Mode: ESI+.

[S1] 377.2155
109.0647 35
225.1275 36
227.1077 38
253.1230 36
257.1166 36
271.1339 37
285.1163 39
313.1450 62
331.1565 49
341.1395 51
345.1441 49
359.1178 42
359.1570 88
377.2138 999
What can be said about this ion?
Ion formula probably C16H34NaO8+. Another ion of the same compound would help confirm this. Retention time: 271 s.

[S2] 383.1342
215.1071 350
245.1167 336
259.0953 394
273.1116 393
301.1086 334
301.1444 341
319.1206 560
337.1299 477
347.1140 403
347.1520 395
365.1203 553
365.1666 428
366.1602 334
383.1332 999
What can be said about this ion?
C18H23O9+; most likely C18H22O9 as [M+H]+. No structure assigned. (p = 0.90). Retention time: 259 s.
Peak assignments: m/z 383.1332 precursor; m/z 347.1140 C18H19O7+ loss of 2 H2O; m/z 337.1299 C17H21O7+ loss of CH2O2; m/z 301.1086 C17H17O5+ loss of CH6O4; m/z 273.1116 C16H17O4+ loss of C2H6O5; m/z 245.1167 C15H17O3+ loss of C3H6O6; m/z 215.1071 C14H15O2+ loss of C4H8O7

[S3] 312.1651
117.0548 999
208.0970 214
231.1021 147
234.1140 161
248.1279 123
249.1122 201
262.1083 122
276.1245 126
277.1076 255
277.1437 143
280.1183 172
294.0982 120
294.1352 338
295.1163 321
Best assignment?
The ion is C12H26NO8+. Retention time: 268 s.

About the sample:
Study organism: Coral reef
Preparation in this study: Solid-phase extraction of dissolved organic matter from seawater incubations; LC-MS/MS on Q Exactive; feature-based molecular networking with MZmine2.
Material: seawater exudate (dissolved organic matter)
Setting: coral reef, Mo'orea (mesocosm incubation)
Title: IIN - Coral Reef Metabolites Moorea
